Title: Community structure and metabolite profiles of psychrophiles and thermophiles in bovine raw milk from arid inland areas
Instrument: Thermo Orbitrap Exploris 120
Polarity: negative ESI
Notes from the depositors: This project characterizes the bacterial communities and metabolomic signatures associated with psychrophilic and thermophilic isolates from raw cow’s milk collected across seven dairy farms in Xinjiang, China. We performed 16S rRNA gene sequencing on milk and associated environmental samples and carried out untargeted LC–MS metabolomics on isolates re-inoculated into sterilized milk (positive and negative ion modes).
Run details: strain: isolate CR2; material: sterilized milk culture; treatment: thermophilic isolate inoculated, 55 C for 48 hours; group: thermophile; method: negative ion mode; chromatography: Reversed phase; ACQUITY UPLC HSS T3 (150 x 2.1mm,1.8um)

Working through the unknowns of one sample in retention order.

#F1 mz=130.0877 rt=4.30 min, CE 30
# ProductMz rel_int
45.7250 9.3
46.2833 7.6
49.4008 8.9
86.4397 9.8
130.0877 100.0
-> Ion formula C6H12NO2-; adduct and structure open. A better scan would help confirm this.

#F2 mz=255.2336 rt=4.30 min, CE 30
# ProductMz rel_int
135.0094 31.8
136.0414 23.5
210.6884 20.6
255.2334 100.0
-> Ion formula C16H31O2-; adduct and structure open. A better scan would help confirm this. The spectrum may be mixed.

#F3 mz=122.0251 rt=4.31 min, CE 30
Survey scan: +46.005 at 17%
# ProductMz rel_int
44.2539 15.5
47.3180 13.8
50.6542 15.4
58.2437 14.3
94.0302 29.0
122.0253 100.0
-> Ion formula C6H4NO2-; adduct and structure open. A better scan would help confirm this.

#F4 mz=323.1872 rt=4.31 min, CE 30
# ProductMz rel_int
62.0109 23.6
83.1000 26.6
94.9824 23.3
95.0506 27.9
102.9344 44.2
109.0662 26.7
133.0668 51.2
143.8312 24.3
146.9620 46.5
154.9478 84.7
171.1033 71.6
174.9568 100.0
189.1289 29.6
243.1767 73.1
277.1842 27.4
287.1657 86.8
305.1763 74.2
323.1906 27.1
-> Ion formula probably C18H27O5-. The spectrum may be mixed.
Assigned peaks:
  323.1906 C18H27O5- (precursor)
  305.1763 C18H25O4-
  287.1657 C18H23O3-
  243.1767 C17H23O-
  189.1289 C13H17O-
  171.1033 C9H15O3-
  133.0668 C9H9O-
  109.0662 C7H9O-
  95.0506 C6H7O-

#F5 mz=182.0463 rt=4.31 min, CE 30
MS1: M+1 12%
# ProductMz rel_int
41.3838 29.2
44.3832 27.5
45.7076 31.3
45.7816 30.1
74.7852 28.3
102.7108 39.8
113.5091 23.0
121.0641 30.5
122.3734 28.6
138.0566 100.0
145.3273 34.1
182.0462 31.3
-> Ion C8H8NO4-, likely [M-H]- of C8H9NO4; structure open. Some main peaks are unassigned, so the spectrum may be mixed.

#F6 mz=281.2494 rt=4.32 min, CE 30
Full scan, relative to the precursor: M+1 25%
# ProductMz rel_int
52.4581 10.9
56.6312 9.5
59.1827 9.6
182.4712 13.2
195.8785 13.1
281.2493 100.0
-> Ion formula C18H33O2-; adduct and structure open. A better scan would help confirm this.

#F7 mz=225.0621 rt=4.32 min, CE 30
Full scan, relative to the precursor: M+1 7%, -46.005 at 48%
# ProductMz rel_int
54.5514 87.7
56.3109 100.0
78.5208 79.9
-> Ion formula C7H13O8-; adduct and structure open. A better scan would help confirm this. Some main peaks are unassigned, so the spectrum may be mixed.

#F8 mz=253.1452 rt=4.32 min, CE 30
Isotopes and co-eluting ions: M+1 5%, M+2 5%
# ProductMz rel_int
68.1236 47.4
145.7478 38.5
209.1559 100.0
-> Ion C14H21O4-, likely [M-H]- of C14H22O4; structure open. A better scan would help confirm this.
Assigned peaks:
  209.1559 C13H21O2-
Ranked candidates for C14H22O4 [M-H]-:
  C=C1C(=O)OC(CCCCCCCC)C1C(=O)O: 0.38
  none of these: 0.62

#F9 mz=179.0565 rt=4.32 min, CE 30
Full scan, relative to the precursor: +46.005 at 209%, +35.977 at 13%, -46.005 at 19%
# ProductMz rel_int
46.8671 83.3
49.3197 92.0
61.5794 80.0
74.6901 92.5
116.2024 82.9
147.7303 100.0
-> Ion formula C6H11O6-; adduct and structure open. A better scan would help confirm this. Some main peaks are unassigned, so the spectrum may be mixed.

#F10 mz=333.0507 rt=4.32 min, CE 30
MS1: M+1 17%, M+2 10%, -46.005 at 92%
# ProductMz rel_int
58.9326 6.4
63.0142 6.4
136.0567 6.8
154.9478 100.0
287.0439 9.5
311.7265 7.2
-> Candidate ion formulas, none certain: C13H18ClN2O2S2- (54% of fragment height). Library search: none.

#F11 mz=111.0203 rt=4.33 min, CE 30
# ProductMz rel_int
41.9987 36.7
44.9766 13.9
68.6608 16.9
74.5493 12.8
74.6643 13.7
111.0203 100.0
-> Ion formula C4H3N2O2-; adduct and structure open. A better scan would help confirm this.

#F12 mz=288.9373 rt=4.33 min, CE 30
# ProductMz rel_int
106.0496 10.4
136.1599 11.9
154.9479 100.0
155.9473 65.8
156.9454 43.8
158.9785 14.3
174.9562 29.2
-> Reads as inorganic or metal-containing ion. The spectrum may be mixed.

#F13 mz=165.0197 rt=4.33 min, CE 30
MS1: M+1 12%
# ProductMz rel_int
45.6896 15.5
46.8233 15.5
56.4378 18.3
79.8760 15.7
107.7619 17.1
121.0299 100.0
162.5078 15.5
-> Ion C8H5O4-, likely [M-H]- of C8H6O4; structure open.
Assigned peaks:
  121.0299 C7H5O2-

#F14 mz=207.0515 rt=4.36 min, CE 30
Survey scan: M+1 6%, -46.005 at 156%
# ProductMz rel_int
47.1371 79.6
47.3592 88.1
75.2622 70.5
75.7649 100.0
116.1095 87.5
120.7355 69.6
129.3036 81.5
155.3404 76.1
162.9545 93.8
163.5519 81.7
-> Ion formula C7H11O7-; adduct and structure open. A better scan would help confirm this. Some main peaks are unassigned, so the spectrum may be mixed.

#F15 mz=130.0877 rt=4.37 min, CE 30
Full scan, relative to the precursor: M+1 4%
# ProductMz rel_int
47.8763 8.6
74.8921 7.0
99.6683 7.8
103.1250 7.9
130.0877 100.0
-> Ion formula C6H12NO2-; adduct and structure open. A better scan would help confirm this.

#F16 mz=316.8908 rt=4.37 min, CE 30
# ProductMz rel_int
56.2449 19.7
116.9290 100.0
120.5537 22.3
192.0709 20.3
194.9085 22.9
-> Reads as inorganic or metal-containing ion. A better scan would help confirm this.

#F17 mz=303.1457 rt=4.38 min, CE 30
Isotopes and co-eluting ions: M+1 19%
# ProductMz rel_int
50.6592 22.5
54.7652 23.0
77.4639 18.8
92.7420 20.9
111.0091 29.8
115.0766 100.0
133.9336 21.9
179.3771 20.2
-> Ion formula probably C14H23O7-.
Assigned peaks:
  115.0766 C6H11O2-
  111.0091 C5H3O3-
Ranked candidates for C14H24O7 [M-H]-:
  1,3-Dibutyl citrate, CCCCOC(=O)CC(O)(CC(=O)OCCCC)C(=O)O: 0.14
  5-butoxy-3-butoxycarbonyl-3-hydroxy-5-oxopentanoic acid, CCCCOC(=O)CC(O)(CC(=O)O)C(=O)OCCCC: 0.05
  none of these: 0.81

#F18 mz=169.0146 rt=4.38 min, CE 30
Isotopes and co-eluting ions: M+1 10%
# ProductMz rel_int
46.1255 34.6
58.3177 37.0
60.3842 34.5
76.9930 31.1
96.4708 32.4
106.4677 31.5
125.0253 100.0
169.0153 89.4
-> Ion formula C7H5O5-; adduct and structure open. A better scan would help confirm this. Some main peaks are unassigned, so the spectrum may be mixed.

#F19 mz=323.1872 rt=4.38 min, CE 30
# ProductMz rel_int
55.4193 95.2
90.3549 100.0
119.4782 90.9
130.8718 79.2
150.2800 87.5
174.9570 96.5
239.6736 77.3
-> Ion formula probably C18H27O5-. A better scan would help confirm this. Some main peaks are unassigned, so the spectrum may be mixed. The spectrum may be mixed.

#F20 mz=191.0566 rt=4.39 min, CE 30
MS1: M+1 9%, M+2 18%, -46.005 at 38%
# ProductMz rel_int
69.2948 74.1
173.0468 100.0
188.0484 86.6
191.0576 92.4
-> Ion formula C7H11O6-; adduct and structure open. A better scan would help confirm this.

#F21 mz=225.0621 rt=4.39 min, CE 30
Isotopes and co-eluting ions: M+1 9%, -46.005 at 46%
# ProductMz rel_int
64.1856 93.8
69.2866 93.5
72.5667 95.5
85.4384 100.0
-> Ion formula C7H13O8-; adduct and structure open. A better scan would help confirm this. Some main peaks are unassigned, so the spectrum may be mixed.

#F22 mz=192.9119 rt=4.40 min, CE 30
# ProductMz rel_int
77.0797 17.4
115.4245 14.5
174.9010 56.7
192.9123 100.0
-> Reads as inorganic or metal-containing ion. A better scan would help confirm this.

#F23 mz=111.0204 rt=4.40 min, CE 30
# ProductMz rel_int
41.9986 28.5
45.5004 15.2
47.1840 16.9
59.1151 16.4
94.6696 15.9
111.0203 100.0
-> Ion formula C4H3N2O2-; adduct and structure open. A better scan would help confirm this.

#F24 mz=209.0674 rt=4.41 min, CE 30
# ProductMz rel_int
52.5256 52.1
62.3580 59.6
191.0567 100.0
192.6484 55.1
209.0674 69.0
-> Ion formula probably C7H13O7-. A better scan would help confirm this. The spectrum may be mixed.

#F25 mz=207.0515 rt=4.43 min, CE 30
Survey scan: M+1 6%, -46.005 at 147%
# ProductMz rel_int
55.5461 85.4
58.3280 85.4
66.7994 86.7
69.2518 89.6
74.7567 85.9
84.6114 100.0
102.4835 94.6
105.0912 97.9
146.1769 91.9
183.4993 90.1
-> Ion formula C7H11O7-; adduct and structure open. A better scan would help confirm this. Some main peaks are unassigned, so the spectrum may be mixed.
